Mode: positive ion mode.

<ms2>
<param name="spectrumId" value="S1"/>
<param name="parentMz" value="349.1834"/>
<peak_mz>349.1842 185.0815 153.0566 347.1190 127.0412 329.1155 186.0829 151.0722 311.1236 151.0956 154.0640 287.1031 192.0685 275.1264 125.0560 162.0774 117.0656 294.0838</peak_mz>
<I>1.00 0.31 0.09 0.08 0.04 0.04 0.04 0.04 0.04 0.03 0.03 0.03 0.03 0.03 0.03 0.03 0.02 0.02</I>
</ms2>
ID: Best ion formula, uncertain: C14H30NaO8+. Another ion of the same compound would help confirm this. Observed at 2.0 min.

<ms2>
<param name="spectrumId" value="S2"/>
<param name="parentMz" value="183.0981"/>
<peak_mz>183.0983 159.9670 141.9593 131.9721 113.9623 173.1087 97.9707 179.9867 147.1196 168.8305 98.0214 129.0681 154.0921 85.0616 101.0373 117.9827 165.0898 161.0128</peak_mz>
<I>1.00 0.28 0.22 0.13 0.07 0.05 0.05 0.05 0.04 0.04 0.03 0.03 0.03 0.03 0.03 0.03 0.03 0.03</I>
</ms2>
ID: Reads as inorganic or metal-containing ion. A better scan would help confirm this. Confidence 0.62. Observed at 0.9 min.

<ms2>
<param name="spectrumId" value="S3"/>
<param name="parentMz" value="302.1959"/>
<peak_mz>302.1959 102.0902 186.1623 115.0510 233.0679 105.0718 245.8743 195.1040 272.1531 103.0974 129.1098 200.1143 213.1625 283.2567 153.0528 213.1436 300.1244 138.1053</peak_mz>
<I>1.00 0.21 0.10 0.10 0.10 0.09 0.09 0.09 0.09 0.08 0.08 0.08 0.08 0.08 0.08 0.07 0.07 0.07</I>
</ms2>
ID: Best ion formula, uncertain: C15H28NO5+. A better scan would help confirm this. Observed at 0.7 min.

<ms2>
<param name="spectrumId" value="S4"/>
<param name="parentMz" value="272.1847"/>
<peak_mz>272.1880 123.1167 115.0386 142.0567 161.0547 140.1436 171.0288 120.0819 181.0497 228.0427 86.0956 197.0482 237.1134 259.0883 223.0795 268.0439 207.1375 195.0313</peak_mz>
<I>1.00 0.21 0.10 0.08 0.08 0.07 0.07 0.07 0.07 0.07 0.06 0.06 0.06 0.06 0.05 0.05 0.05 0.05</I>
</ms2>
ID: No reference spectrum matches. No formula scored well. Small ions: 140.1436 C9H18N+, 123.1167 C9H15+, 115.0386 C5H7O3+, 86.0956 C5H12N+. Often a marker: 86.0956 (leucine or isoleucine immonium); isomers are possible. Observed at 2.0 min.

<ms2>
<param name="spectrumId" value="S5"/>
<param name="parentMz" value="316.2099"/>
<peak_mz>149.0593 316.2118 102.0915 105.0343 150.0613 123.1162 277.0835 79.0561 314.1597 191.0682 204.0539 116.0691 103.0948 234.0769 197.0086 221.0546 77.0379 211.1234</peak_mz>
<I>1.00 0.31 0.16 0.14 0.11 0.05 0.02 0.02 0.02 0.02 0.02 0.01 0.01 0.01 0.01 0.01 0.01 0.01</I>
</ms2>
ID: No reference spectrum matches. No formula scored well. Small ions: 123.1162 C9H15+, 102.0915 C5H12NO+. Observed at 1.8 min.

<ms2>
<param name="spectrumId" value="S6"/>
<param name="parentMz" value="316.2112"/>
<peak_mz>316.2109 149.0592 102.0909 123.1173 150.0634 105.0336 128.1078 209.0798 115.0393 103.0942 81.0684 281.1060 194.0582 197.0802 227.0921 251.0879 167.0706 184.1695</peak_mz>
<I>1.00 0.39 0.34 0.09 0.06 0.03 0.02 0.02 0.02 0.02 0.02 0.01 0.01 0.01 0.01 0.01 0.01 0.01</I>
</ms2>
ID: Likely formula C16H29NO5 ([M+H]+, ion C16H30NO5+). A better scan would help confirm this. Confidence 0.82. Observed at 2.0 min.
Candidates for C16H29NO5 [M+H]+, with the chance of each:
- COC(=O)CCC(=O)OCCN1C(C)(C)CC(O)CC1(C)C: 0.17
- COC(=O)CCC(=O)OC1CC(C)(C)N(CCO)C(C)(C)C1 (in silico): 0.04
- not listed: 0.79
Peak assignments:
- 102.0909: C5H12NO+
- 105.0336: C7H5O+
- 115.0393: C5H7O3+
- 123.1173: C9H15+
- 128.1078: C7H14NO+
- 149.0592: C9H9O2+
- 316.2109: C16H30NO5+ (precursor)

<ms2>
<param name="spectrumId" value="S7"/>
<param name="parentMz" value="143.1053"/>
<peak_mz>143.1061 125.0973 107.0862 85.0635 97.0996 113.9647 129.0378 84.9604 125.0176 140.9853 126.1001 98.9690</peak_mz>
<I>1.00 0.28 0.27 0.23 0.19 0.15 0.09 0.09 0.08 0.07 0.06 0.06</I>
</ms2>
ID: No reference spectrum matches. No formula scored well. Neutral losses: CH2O2 to 97.0996. Observed at 0.9 min.

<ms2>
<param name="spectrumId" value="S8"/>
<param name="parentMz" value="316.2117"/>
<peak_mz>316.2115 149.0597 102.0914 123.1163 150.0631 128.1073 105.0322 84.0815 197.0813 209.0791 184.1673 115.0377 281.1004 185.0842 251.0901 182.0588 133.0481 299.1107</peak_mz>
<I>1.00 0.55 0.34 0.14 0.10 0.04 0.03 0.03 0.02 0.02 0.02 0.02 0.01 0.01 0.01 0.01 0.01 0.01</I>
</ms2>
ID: Likely formula C16H29NO5 ([M+H]+, ion C16H30NO5+). A better scan would help confirm this. Confidence 0.83. Observed at 2.0 min.
Candidates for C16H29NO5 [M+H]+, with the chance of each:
- COC(=O)CCC(=O)OCCN1C(C)(C)CC(O)CC1(C)C: 0.17
- COC(=O)CCC(=O)OC1CC(C)(C)N(CCO)C(C)(C)C1 (in silico): 0.04
- not listed: 0.79
Peak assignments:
- 84.0815: C5H10N+
- 102.0914: C5H12NO+
- 123.1163: C9H15+
- 128.1073: C7H14NO+
- 149.0597: C9H9O2+
- 316.2115: C16H30NO5+ (precursor)

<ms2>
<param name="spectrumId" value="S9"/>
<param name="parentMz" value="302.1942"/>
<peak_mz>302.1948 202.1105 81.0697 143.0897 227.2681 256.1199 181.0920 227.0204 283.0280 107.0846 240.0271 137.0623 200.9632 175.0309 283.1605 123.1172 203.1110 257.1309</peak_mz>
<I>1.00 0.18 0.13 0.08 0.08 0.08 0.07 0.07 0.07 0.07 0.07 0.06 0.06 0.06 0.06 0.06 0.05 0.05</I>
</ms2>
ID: Best ion formula, uncertain: C15H28NO5+. A better scan would help confirm this. Observed at 0.6 min.

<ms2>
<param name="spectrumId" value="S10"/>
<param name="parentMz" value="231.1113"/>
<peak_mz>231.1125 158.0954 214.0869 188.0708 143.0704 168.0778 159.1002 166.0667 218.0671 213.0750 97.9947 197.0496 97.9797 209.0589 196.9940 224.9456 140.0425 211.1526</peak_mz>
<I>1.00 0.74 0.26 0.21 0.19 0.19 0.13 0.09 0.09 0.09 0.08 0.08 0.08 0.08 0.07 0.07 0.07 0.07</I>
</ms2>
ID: [M+H]+ of C13H14N2O2, probably Tetrahydroharman-3-carboxylic acid, CC1NC(C(=O)O)Cc2c1[nH]c1ccccc21. Likely class: Harmala alkaloids. A better scan would help confirm this. Confidence 0.75. Observed at 1.8 min.
Candidates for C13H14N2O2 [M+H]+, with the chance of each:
- Tetrahydroharman-3-carboxylic acid, CC1NC(C(=O)O)Cc2c1[nH]c1ccccc21: 0.75
- not listed: 0.25
Peak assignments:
- 158.0954: C11H12N+ loss of C2H3NO2
- 188.0708: C11H10NO2+ loss of C2H5N
- 214.0869: C13H12NO2+ loss of NH3
- 231.1125: C13H15N2O2+ (precursor)

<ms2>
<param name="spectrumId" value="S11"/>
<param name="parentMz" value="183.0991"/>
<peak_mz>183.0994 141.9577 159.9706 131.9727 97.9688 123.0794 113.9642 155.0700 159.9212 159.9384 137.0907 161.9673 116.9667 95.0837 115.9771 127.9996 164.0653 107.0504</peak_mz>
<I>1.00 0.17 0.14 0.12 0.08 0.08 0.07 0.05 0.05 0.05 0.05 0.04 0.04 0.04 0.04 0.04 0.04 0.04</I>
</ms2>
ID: Reads as inorganic or metal-containing ion. A better scan would help confirm this. Confidence 0.78. Observed at 1.0 min.

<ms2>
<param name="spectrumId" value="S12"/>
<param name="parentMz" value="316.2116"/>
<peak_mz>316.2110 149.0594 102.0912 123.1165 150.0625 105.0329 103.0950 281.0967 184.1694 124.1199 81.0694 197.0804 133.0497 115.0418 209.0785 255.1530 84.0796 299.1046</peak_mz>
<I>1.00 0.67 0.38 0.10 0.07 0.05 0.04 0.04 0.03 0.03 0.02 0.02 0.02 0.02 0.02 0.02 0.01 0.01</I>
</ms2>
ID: Likely formula C16H29NO5 ([M+H]+, ion C16H30NO5+). A better scan would help confirm this. Confidence 0.82. Observed at 1.9 min.
Candidates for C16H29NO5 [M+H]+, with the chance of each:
- COC(=O)CCC(=O)OCCN1C(C)(C)CC(O)CC1(C)C: 0.17
- COC(=O)CCC(=O)OC1CC(C)(C)N(CCO)C(C)(C)C1 (in silico): 0.04
- not listed: 0.79
Peak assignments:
- 102.0912: C5H12NO+
- 105.0329: C7H5O+
- 123.1165: C9H15+
- 149.0594: C9H9O2+
- 184.1694: C11H22NO+
- 316.2110: C16H30NO5+ (precursor)

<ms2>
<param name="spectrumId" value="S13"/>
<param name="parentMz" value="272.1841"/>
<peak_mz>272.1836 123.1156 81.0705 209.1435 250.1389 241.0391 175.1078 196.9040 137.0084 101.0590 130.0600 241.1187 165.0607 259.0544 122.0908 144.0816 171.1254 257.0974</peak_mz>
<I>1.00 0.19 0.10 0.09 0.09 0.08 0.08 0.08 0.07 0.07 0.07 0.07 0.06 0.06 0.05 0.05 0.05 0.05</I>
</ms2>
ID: Best ion formula, uncertain: C14H26NO4+. A better scan would help confirm this. Observed at 2.0 min.

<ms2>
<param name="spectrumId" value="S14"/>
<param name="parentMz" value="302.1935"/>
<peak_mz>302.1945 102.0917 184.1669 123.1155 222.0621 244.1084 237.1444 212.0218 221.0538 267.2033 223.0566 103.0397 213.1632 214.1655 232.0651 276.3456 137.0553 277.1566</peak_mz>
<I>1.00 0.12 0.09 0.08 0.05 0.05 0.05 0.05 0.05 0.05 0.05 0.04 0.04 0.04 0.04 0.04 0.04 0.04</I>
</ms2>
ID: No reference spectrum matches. No formula scored well. Small ions: 102.0917 C5H12NO+. Observed at 0.7 min.

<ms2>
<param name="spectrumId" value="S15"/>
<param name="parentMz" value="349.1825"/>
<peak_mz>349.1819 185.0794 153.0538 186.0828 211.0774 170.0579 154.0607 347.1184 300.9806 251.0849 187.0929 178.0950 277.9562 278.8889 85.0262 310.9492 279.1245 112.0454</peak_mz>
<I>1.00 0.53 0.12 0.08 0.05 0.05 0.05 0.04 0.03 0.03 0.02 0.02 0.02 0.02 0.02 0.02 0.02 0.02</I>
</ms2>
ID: Best ion formula, uncertain: C14H30NaO8+. Another ion of the same compound would help confirm this. Observed at 2.0 min.

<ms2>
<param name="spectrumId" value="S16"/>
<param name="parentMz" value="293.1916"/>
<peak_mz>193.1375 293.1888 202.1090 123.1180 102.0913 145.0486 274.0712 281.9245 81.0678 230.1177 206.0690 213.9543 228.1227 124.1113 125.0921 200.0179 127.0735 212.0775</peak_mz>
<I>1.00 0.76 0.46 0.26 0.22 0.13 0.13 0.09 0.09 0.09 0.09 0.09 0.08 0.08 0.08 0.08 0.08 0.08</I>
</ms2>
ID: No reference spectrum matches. No formula scored well. Observed at 2.1 min.

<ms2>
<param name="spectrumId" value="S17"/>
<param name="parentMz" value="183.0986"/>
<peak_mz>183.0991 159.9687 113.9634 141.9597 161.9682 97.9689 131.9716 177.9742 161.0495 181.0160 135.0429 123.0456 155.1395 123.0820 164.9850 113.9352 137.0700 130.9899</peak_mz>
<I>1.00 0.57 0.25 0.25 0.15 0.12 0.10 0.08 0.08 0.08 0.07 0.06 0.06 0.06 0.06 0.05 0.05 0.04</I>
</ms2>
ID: Reads as inorganic or metal-containing ion. Confidence 0.80. Observed at 0.9 min.

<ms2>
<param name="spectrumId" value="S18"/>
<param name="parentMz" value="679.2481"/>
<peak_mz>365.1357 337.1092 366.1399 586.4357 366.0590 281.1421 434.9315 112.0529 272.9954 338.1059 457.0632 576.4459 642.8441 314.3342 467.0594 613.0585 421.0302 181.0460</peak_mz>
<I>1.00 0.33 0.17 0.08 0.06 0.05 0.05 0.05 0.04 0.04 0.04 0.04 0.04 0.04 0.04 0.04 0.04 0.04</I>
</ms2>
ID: Best ion formula, uncertain: C35H35N8O5S+. A better scan would help confirm this. Confidence 0.67. Observed at 1.2 min.
Candidates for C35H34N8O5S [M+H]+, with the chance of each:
- [C-]#[N+]C(=Cc1cc2c(s1)-c1ccc(N(C)CCOC(=O)NCc3ccc(COc4nc(N)nc5nc[nH]c45)cc3)cc1C2(C)C)C(=O)OC: 0.10
- COC(=O)C(C#N)=Cc1cc2c(s1)-c1ccc(N(C)CCOC(=O)NCc3ccc(COc4nc(N)nc5nc[nH]c45)cc3)cc1C2(C)C: 0.04
- not listed: 0.86

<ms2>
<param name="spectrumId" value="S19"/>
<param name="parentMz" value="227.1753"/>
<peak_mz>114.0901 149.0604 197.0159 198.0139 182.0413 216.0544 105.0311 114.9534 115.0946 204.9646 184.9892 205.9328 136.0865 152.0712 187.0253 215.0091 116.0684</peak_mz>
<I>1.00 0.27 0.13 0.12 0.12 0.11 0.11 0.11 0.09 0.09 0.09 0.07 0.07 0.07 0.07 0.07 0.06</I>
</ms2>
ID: Best ion formula, uncertain: C12H23N2O2+. A better scan would help confirm this. Observed at 1.1 min.

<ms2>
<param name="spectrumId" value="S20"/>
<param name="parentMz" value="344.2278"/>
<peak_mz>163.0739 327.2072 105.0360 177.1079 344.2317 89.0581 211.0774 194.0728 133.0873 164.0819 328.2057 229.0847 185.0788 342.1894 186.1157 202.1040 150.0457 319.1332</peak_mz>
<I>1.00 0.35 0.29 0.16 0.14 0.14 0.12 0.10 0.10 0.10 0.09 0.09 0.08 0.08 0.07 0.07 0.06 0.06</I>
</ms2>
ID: Best ion formula, uncertain: C14H34NO8+. A better scan would help confirm this. Much of the strong signal is not assigned to this ion. Observed at 2.1 min.

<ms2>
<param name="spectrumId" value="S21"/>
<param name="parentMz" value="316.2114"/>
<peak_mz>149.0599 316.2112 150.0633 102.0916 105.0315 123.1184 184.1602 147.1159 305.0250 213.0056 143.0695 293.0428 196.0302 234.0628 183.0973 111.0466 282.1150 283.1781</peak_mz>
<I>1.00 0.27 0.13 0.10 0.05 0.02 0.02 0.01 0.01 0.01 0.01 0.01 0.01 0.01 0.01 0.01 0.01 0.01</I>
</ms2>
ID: Best ion formula, uncertain: C16H30NO5+. A better scan would help confirm this. Confidence 0.68. Observed at 1.7 min.
Peak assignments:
- 102.0916: C5H12NO+
- 149.0599: C9H9O2+
- 316.2112: C16H30NO5+ (precursor)

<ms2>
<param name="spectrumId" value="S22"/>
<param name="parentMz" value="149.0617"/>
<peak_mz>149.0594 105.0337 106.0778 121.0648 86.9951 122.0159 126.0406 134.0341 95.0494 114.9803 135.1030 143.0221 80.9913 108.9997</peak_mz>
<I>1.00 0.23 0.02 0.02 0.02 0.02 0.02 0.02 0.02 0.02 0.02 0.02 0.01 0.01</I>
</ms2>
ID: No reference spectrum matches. No formula scored well. Small ions: 121.0648 C8H9O+, 95.0494 C6H7O+. Observed at 1.2 min.

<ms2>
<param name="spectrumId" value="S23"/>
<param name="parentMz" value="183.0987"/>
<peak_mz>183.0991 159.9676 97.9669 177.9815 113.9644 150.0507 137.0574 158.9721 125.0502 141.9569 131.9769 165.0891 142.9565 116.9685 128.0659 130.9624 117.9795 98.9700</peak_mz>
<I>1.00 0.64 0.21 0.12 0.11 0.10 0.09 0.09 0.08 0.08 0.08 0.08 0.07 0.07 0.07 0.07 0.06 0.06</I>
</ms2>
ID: Reads as inorganic or metal-containing ion. A better scan would help confirm this. Confidence 0.77. Observed at 0.8 min.

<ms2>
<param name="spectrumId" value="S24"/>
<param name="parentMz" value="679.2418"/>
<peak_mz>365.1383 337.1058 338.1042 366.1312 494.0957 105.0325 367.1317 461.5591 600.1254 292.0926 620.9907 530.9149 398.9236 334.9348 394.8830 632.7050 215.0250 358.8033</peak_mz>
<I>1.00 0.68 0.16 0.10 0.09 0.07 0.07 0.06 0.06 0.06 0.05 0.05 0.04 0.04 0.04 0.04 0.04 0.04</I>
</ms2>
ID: Best ion formula, uncertain: C35H35N8O5S+. A better scan would help confirm this. Confidence 0.69. Observed at 1.2 min.
Candidates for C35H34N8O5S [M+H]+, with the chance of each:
- [C-]#[N+]C(=Cc1cc2c(s1)-c1ccc(N(C)CCOC(=O)NCc3ccc(COc4nc(N)nc5nc[nH]c45)cc3)cc1C2(C)C)C(=O)OC: 0.10
- COC(=O)C(C#N)=Cc1cc2c(s1)-c1ccc(N(C)CCOC(=O)NCc3ccc(COc4nc(N)nc5nc[nH]c45)cc3)cc1C2(C)C: 0.04
- not listed: 0.86
Peak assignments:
- 105.0325: C7H5O+

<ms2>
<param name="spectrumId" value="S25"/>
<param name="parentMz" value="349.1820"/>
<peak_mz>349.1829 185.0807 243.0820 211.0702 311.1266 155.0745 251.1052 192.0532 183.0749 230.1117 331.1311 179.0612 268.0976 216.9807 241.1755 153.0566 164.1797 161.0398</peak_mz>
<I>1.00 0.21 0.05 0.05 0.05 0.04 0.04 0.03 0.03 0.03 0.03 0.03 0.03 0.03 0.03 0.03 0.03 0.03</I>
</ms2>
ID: Best ion formula, uncertain: C14H30NaO8+. Another ion of the same compound would help confirm this. Observed at 2.1 min.

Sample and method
Organism: Homo sapiens
Acquired on: maXis
Preparation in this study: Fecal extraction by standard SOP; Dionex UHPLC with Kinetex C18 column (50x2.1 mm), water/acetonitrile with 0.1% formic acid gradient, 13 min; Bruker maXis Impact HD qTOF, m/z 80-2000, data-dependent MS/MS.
Sample: material: feces
Data set: Danone fermentation study
Accession: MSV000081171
